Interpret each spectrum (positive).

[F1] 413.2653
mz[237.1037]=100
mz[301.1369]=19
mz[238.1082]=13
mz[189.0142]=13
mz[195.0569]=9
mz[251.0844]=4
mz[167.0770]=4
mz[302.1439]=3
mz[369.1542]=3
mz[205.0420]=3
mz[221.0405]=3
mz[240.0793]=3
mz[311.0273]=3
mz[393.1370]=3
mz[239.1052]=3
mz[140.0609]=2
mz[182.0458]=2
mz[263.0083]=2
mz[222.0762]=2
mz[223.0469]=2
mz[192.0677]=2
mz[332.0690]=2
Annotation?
Ion formula C24H38NaO4+; adduct and structure open. This ion alone may not settle the call. Some main peaks are unassigned, so the spectrum may be mixed. Retention time: 0.6 min.

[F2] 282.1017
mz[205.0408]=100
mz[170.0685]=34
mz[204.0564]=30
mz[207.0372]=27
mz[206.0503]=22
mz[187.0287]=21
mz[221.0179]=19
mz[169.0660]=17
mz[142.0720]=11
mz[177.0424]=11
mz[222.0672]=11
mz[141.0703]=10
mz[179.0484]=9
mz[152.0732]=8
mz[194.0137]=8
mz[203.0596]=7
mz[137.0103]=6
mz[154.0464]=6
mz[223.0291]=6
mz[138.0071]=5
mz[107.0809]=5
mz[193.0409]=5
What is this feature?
Neutral losses: C6H6 to 204.0564. Formula: undetermined. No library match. Retention time: 0.7 min.

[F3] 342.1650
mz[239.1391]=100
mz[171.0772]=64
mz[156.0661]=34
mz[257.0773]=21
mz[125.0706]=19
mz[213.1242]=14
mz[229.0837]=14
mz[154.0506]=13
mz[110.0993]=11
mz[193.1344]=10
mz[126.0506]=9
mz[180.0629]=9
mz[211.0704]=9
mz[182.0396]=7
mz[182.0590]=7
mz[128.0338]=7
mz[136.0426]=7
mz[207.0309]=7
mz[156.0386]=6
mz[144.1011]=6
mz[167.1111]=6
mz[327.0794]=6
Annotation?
Neutral losses: C5H7NO3 to 213.1242. Ranked ion formulas (unconfirmed): C15H24N3O6+ 0.18. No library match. Retention time: 0.9 min.

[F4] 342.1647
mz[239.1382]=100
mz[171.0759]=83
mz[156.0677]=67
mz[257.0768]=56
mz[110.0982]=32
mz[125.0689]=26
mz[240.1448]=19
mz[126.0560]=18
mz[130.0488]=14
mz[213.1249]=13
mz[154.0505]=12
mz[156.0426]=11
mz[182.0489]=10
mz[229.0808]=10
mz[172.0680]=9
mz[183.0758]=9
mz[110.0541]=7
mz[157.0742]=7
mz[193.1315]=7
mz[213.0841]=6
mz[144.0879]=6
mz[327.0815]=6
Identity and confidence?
Neutral losses: C5H7NO3 to 213.1249. Ranked ion formulas (unconfirmed): C15H24N3O6+ 0.10. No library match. Retention time: 1.2 min.

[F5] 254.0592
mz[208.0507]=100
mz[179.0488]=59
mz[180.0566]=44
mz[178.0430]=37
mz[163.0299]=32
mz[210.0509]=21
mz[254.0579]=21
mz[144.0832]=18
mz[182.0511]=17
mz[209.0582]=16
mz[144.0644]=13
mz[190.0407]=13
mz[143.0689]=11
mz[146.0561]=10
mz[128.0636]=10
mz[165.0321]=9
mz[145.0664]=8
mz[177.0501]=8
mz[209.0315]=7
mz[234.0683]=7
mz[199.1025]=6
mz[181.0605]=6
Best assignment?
Ranked ion formulas (unconfirmed): C11H13NO4P+ 0.08. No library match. Retention time: 1.5 min.

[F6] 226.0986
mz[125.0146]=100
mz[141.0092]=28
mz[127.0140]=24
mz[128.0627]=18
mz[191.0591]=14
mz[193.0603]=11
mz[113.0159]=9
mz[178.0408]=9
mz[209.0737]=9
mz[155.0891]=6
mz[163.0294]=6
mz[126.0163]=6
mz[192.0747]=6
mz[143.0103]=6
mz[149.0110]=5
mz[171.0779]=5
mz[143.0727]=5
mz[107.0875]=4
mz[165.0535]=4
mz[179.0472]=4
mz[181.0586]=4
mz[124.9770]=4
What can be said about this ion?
Tentative composition C12H17ClNO+. Retention time: 2.2 min.
Peak assignments: 113.0159 = C6H6Cl+; 125.0146 = C7H6Cl+; 141.0092 = C7H6ClO+; 163.0294 = C10H8Cl+; 178.0408 = C10H9ClN+; 209.0737 = C12H14ClO+

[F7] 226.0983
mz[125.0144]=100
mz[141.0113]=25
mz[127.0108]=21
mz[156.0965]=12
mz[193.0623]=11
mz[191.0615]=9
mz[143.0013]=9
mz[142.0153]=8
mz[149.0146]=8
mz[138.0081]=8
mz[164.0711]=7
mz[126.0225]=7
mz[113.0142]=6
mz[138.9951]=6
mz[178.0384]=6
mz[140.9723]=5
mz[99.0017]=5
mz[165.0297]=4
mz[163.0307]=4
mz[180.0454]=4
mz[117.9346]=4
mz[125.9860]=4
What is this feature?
Tentative composition C12H17ClNO+. A better scan would help confirm this. Retention time: 2.2 min.
Peak assignments: 113.0142 = C6H6Cl+; 125.0144 = C7H6Cl+; 138.9951 = C7H4ClO+; 141.0113 = C7H6ClO+; 149.0146 = C9H6Cl+; 163.0307 = C10H8Cl+; 191.0615 = C12H12Cl+

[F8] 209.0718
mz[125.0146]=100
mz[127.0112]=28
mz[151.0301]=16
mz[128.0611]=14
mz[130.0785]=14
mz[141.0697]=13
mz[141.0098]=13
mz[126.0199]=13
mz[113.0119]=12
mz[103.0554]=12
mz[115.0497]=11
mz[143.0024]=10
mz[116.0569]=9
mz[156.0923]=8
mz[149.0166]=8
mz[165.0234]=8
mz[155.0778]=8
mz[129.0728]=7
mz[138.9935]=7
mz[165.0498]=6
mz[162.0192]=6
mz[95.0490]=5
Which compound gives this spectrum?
Likely formula C12H13ClO ([M+H]+, ion C12H14ClO+). Retention time: 2.3 min.
Peak assignments: 95.0490 = C6H7O+; 103.0554 = C8H7+; 125.0146 = C7H6Cl+; 138.9935 = C7H4ClO+; 141.0098 = C7H6ClO+; 141.0697 = C11H9+; 149.0166 = C9H6Cl+; 151.0301 = C9H8Cl+
Candidates for C12H13ClO [M+H]+, with the chance of each: (2-chlorophenyl)-cyclopentylmethanone, O=C(c1ccccc1Cl)C1CCCC1: 0.18; (4-chlorophenyl)-cyclopentylmethanone, O=C(c1ccc(Cl)cc1)C1CCCC1: 0.06; none of these: 0.76

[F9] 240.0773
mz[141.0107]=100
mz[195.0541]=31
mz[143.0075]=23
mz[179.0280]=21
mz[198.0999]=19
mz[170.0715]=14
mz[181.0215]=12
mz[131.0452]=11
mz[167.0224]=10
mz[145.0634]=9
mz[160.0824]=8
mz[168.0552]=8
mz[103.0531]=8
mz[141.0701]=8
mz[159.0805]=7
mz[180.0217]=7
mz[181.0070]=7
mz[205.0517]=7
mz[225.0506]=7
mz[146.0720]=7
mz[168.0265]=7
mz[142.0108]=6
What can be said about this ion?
Likely formula C12H14ClNO2 ([M+H]+, ion C12H15ClNO2+). Some main peaks are unassigned, so the spectrum may be mixed. Retention time: 2.5 min.

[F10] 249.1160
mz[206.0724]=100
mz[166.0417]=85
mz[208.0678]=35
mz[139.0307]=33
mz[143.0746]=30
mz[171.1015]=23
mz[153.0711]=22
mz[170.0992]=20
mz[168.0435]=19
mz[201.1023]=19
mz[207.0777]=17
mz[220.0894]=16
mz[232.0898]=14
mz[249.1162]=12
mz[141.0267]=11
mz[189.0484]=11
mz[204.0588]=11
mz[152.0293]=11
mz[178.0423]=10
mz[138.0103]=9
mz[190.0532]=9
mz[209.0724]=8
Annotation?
Neutral losses: NH3 to 232.0898, C2H7N to 204.0588. Formula: undetermined. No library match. Retention time: 2.8 min.

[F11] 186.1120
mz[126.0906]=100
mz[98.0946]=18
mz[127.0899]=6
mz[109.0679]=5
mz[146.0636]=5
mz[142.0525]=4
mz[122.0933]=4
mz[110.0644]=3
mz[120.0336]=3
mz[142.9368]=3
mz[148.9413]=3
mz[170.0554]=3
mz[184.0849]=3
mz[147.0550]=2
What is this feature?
Likely formula C9H15NO3 ([M+H]+, ion C9H16NO3+). A better scan would help confirm this. Retention time: 2.9 min.
Peak assignments: 98.0946 = C6H12N+; 126.0906 = C7H12NO+

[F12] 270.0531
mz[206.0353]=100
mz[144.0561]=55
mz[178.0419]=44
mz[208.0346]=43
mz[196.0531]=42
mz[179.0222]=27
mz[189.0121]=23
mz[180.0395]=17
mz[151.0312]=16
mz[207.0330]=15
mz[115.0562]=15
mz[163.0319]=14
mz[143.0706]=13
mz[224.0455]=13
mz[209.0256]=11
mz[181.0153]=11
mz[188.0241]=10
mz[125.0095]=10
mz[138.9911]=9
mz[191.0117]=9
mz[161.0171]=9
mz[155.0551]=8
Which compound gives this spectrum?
Tentative composition C12H13ClNO4+. Retention time: 2.9 min.
Peak assignments: 143.0706 = C7H11O3+; 151.0312 = C9H8Cl+; 163.0319 = C10H8Cl+; 178.0419 = C10H9ClN+; 188.0241 = C11H7ClN+; 191.0117 = C7H8ClO4+; 196.0531 = C10H11ClNO+; 206.0353 = C11H9ClNO+; 224.0455 = C11H11ClNO2+

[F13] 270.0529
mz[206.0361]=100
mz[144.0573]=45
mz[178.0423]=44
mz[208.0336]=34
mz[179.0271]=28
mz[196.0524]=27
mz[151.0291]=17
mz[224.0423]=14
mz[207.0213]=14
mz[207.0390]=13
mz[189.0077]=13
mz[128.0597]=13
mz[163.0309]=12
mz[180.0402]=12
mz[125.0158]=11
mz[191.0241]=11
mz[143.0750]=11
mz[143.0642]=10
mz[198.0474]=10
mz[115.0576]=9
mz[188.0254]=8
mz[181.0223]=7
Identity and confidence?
Tentative composition C12H13ClNO4+. Retention time: 3.0 min.
Peak assignments: 125.0158 = C7H6Cl+; 151.0291 = C9H8Cl+; 163.0309 = C10H8Cl+; 178.0423 = C10H9ClN+; 179.0271 = C10H8ClO+; 188.0254 = C11H7ClN+; 189.0077 = C11H6ClO+; 191.0241 = C11H8ClO+; 196.0524 = C10H11ClNO+; 206.0361 = C11H9ClNO+; 207.0213 = C11H8ClO2+

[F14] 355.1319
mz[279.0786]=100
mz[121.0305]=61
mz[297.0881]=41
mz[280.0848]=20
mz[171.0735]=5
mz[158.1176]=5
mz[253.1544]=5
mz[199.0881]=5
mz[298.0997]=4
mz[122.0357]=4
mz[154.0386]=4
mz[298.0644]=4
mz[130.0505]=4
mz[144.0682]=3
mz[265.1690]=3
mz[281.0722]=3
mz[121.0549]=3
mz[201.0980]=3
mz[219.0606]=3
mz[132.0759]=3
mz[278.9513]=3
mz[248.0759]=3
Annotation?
Ranked ion formulas (unconfirmed): C16H23N2O5S+ 0.15. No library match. Retention time: 3.0 min.

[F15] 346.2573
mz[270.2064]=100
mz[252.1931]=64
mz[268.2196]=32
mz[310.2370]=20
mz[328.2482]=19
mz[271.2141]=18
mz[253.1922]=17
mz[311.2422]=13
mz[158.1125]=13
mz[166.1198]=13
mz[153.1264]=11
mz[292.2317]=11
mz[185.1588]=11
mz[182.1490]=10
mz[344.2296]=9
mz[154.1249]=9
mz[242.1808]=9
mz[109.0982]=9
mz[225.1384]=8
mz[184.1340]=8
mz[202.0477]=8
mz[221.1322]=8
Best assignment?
Tentative composition C18H36NO5+. Retention time: 3.1 min.
Peak assignments: 153.1264 = C10H17O+; 184.1340 = C10H18NO2+; 252.1931 = C15H26NO2+; 270.2064 = C15H28NO3+; 310.2370 = C18H32NO3+; 328.2482 = C18H34NO4+
Candidates for C18H35NO5 [M+H]+, with the chance of each: Broussonetine D, O=C(CCCCO)CCCCCCCCC1NC(CO)C(O)C1O: 0.23; Broussonetine C, O=C(CCCO)CCCCCCCCCC1NC(CO)C(O)C1O: 0.06; CC1NC(CCC(O)CCCCCCC(O)CC(=O)O)CCC1O: 0.03; none of these: 0.68

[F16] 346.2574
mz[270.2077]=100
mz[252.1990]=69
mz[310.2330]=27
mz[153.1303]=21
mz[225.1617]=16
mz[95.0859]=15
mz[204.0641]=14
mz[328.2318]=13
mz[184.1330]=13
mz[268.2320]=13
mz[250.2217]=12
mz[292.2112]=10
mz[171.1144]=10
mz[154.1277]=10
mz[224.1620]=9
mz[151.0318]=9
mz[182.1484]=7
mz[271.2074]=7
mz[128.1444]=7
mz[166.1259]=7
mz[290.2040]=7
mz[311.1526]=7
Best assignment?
Tentative composition C18H36NO5+. Retention time: 3.2 min.

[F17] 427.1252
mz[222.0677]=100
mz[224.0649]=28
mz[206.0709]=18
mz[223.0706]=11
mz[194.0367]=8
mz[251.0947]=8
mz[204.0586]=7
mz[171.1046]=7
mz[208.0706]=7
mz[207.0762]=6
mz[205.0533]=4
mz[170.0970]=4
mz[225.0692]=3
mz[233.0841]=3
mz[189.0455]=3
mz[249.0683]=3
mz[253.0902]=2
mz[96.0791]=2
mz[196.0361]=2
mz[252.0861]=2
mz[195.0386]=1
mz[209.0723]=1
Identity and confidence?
Ranked ion formulas (unconfirmed): C23H20N2NaO5+ 0.09. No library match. Retention time: 3.3 min.

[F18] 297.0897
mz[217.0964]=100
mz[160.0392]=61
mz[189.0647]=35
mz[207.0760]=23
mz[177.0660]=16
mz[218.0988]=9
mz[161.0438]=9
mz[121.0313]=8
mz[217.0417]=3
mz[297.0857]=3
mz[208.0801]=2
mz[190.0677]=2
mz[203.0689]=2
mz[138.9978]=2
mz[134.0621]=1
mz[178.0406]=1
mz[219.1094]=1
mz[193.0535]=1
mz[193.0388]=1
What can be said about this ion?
Ranked ion formulas (unconfirmed): C13H17N2O4S+ 0.65. The first would be C13H16N2O4S as [M+H]+. If C13H17N2O4S+: fragment formulas: 217.0964 C12H13N2O2+, 207.0760 C10H11N2O3+, 189.0647 C10H9N2O2+, 177.0660 C9H9N2O2+, 160.0392 C9H6NO2+, 121.0313 C4H9O2S+. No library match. Retention time: 3.5 min.

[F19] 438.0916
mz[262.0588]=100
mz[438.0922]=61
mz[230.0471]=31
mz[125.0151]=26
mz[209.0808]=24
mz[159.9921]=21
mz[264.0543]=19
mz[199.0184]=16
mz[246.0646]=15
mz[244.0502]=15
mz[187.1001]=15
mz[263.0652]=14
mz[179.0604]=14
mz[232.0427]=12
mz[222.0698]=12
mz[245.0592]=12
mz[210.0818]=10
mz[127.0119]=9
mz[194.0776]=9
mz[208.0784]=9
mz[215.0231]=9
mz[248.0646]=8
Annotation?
Likely formula C18H22ClNO8 ([M+Na]+, ion C18H22ClNNaO8+). This ion alone may not settle the call. Retention time: 3.6 min.
Peak assignments: 125.0151 = C7H6Cl+; 159.9921 = C7H4ClNNa+; 194.0776 = C8H13NNaO3+; 209.0808 = C11H13O4+; 222.0698 = C12H13ClNO+; 248.0646 = C8H16ClNNaO4+; 262.0588 = C12H14ClNNaO2+; 438.0922 = precursor

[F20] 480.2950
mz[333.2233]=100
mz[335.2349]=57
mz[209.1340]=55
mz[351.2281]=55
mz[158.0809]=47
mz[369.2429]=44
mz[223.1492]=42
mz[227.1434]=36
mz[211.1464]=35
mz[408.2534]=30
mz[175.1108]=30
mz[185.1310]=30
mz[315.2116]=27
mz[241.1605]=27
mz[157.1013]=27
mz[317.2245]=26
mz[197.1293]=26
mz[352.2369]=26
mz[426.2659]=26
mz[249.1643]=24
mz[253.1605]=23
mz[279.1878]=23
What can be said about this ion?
Likely formula C26H41NO7 ([M+H]+, ion C26H42NO7+). Class: Steroids and steroid derivatives. Retention time: 3.7 min.
Peak assignments: 157.1013 = C12H13+; 158.0809 = C7H12NO3+; 175.1108 = C12H15O+; 185.1310 = C14H17+; 209.1340 = C16H17+; 211.1464 = C16H19+; 223.1492 = C17H19+; 227.1434 = C16H19O+; 241.1605 = C17H21O+; 249.1643 = C19H21+; 253.1605 = C18H21O+; 315.2116 = C24H27+; 317.2245 = C24H29+; 335.2349 = C24H31O+; 351.2281 = C24H31O2+; 369.2429 = C24H33O3+; 408.2534 = C26H34NO3+; 426.2659 = C26H36NO4+

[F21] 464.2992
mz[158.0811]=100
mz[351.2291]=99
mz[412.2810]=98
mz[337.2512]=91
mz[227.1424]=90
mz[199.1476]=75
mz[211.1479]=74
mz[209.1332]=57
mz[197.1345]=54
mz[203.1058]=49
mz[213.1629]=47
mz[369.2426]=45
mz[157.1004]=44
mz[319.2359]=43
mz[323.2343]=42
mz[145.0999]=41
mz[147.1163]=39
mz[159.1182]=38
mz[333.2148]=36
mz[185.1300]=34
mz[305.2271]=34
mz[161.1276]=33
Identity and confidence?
Likely formula C26H41NO6 ([M+H]+, ion C26H42NO6+). Class: Steroids and steroid derivatives. A better scan would help confirm this. Retention time: 3.8 min.
Peak assignments: 145.0999 = C11H13+; 147.1163 = C11H15+; 157.1004 = C12H13+; 158.0811 = C7H12NO3+; 159.1182 = C12H15+; 185.1300 = C14H17+; 199.1476 = C15H19+; 203.1058 = C13H15O2+; 209.1332 = C16H17+; 211.1479 = C16H19+; 213.1629 = C16H21+; 227.1424 = C16H19O+; 305.2271 = C23H29+; 323.2343 = C23H31O+; 337.2512 = C24H33O+; 351.2291 = C24H31O2+; 369.2426 = C24H33O3+
Candidates for C26H41NO6 [M+H]+, with the chance of each: 7-oxo-glycodeoxycholate, CC(CCC(=O)NCC(=O)O)C1CCC2C3C(=O)CC4CC(O)CCC4(C)C3CC(O)C12C: 0.44; none of these: 0.56

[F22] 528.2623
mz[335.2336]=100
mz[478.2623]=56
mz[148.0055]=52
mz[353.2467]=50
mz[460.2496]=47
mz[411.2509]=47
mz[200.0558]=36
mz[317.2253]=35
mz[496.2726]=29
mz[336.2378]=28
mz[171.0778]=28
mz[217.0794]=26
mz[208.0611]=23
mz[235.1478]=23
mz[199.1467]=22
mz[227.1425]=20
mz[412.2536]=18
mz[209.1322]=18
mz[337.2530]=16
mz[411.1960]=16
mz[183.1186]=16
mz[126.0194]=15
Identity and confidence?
Tentative composition C26H42NO8S+. A better scan would help confirm this. Retention time: 4.0 min.
Peak assignments: 126.0194 = C5H4NO3+; 148.0055 = C4H6NO3S+; 183.1186 = C11H19S+; 199.1467 = C15H19+; 200.0558 = C8H10NO5+; 209.1322 = C16H17+; 227.1425 = C16H19O+; 235.1478 = C18H19+; 335.2336 = C24H31O+; 411.2509 = C23H39O4S+

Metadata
Source given for the study: animalia
Mass spectrometer: maXis
Preparation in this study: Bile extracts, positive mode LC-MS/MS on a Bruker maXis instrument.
Method: positive mode LC-MS/MS, maXis
Material: bile
Study: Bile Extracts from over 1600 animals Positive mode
Tags: Bile Acids, Animals, Bile Salts
